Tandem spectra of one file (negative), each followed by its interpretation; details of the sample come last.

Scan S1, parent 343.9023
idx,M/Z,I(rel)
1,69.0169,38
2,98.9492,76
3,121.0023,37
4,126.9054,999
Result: Likely inorganic or metal-containing ion. The spectrum may be mixed. Eluted at 3023 s. Collision energy 37.

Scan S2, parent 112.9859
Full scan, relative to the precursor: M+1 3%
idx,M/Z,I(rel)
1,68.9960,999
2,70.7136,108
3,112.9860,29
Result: [M-H]- of C2HF3O2, probably Trifluoroacetic acid, O=C(O)C(F)(F)F. This scan alone may not settle the call. Eluted at 3020 s. Collision energy 37.
Ranked candidates for C2HF3O2 [M-H]-: Trifluoroacetic acid, O=C(O)C(F)(F)F 77%; other 23%
Peak assignments: m/z 68.9960 CF3- (loss of CO2); m/z 112.9860 precursor

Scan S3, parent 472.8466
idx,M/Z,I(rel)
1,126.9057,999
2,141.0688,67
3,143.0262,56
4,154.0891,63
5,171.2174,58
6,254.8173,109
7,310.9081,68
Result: Likely inorganic or metal-containing ion. Eluted at 3020 s. Collision energy 37.

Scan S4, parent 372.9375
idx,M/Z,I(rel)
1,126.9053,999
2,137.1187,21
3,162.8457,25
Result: Likely inorganic or metal-containing ion. Eluted at 3027 s. Collision energy 37.

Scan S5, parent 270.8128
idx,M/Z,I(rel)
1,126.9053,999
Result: Likely inorganic or metal-containing ion. Eluted at 3005 s. Collision energy 37.

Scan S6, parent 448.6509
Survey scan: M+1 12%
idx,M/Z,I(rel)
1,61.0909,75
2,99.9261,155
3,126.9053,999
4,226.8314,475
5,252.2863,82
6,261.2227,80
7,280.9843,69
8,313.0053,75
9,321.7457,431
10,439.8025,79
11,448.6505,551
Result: Likely inorganic or metal-containing ion. Eluted at 3025 s. Collision energy 37.

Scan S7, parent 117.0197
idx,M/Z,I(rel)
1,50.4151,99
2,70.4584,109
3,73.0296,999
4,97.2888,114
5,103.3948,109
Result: Composition C4H5O4-; not identified further. This scan alone may not settle the call. Eluted at 3063 s. Collision energy 37.
Peak assignments: m/z 73.0296 C3H5O2- (loss of CO2)

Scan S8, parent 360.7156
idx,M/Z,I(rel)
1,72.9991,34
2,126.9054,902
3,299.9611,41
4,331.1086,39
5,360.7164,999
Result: Likely inorganic or metal-containing ion. Eluted at 3018 s. Collision energy 37.

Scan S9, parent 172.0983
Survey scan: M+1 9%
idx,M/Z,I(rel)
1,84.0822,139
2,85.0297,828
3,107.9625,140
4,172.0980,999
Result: Ion C8H14NO3-, likely [M-H]- of C8H15NO3; structure open. Eluted at 3021 s. Collision energy 37.
Peak assignments: m/z 84.0822 C5H10N- (loss of C3H4O3); m/z 85.0297 C4H5O2- (loss of C4H9NO); m/z 172.0980 precursor

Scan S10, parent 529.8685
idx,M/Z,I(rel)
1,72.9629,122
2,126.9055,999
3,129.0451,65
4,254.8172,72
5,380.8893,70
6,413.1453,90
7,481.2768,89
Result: Likely inorganic or metal-containing ion. Eluted at 3039 s. Collision energy 37.

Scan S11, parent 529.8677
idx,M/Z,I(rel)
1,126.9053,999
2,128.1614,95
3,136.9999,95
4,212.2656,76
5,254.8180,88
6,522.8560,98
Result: Likely inorganic or metal-containing ion. Eluted at 3014 s. Collision energy 37.

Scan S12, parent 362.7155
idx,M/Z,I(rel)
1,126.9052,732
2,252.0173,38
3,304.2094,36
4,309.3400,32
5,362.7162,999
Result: Likely inorganic or metal-containing ion. Eluted at 3019 s. Collision energy 37.

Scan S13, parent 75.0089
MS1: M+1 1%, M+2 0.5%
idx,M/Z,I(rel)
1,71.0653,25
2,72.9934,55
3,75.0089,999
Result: Composition C2H3O3-; not identified further. This scan alone may not settle the call. Eluted at 3001 s. Collision energy 37.

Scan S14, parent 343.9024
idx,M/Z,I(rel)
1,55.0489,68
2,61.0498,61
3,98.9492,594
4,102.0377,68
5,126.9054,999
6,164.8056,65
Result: Likely inorganic or metal-containing ion. The spectrum may be mixed. Eluted at 2998 s. Collision energy 37.

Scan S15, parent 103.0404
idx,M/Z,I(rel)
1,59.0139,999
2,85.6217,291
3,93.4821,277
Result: Composition C4H7O3-; not identified further. This scan alone may not settle the call. Eluted at 3004 s. Collision energy 37.
Peak assignments: m/z 59.0139 C2H3O2- (loss of C2H4O)

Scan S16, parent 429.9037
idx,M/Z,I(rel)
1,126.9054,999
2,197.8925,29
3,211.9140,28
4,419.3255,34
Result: Likely inorganic or metal-containing ion. Eluted at 3030 s. Collision energy 37.

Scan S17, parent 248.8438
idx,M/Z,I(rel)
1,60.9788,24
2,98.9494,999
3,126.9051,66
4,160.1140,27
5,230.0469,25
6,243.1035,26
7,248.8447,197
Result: Likely inorganic or metal-containing ion. Eluted at 3065 s. Collision energy 37.

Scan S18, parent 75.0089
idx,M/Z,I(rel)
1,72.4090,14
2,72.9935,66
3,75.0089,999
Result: Composition C2H3O3-; not identified further. This scan alone may not settle the call. Eluted at 3025 s. Collision energy 37.

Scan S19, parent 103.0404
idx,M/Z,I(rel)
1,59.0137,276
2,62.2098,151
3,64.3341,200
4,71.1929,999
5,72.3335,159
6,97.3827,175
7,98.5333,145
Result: Composition C4H7O3-; not identified further. This scan alone may not settle the call. Some main peaks are unassigned, so the spectrum may be mixed. Eluted at 3066 s. Collision energy 37.

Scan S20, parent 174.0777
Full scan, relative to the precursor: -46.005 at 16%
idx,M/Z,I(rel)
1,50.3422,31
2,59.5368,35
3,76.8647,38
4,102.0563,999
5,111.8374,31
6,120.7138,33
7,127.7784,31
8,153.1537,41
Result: Composition C7H12NO4-; not identified further. This scan alone may not settle the call. Eluted at 3032 s. Collision energy 37.
Peak assignments: m/z 102.0563 C4H8NO2- (loss of C3H4O2)

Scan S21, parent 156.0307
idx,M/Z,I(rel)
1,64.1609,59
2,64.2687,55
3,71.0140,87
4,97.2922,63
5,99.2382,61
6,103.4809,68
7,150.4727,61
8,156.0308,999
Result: Composition C6H6NO4-; not identified further. This scan alone may not settle the call. Eluted at 3004 s. Collision energy 37.

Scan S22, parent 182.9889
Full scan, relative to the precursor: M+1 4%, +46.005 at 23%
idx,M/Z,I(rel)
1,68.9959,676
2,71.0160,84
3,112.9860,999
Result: Tentative composition C3HF6O2-. Eluted at 3053 s. Collision energy 37.
Peak assignments: m/z 68.9959 CF3-; m/z 112.9860 C2F3O2- (loss of CHF3)

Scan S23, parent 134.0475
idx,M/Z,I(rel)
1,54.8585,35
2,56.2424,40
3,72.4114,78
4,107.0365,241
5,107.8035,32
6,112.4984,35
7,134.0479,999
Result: Tentatively Adenine, Nc1nc[nH]c2ncnc1-2 (C5H5N5, [M-H]-). This scan alone may not settle the call. Eluted at 3015 s. Collision energy 37.
Ranked candidates for C5H5N5 [M-H]-: Adenine, Nc1nc[nH]c2ncnc1-2 56%; 1H-Pyrazolo[3,4-d]pyrimidin-4-amine, Nc1ncnc2[nH]ncc12 13%; other 31%
Peak assignments: m/z 107.0365 C4H3N4- (loss of HCN); m/z 134.0479 precursor

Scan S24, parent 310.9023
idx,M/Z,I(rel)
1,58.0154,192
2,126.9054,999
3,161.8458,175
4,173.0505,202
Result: Likely inorganic or metal-containing ion. Eluted at 3061 s. Collision energy 37.

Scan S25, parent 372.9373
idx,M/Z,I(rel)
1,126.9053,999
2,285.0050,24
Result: Likely inorganic or metal-containing ion. Eluted at 3002 s. Collision energy 37.

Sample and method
Organism or sample type: Mus musculus
Acquired on: Thermo Q Exactive Plus Orbitrap
Material: primary hepatocytes
Genotype: wild type
Time: 60 min after glutamine
Treatment: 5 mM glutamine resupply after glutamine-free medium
Sample metadata: chromatography: Other; HILICpak VT50 2D column (150 mm x 2.0 mm, 5 µm particle size, Shodex, Japan)
Project: GLS2KO vs WT mouse hepatocytes
Accession: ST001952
